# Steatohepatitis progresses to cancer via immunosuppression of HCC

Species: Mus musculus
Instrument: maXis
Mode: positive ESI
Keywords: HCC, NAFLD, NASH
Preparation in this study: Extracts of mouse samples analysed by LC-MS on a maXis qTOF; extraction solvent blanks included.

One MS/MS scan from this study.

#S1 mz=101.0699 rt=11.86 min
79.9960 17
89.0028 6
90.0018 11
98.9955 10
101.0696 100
Tentative composition C4H9N2O+. This scan alone may not settle the call.
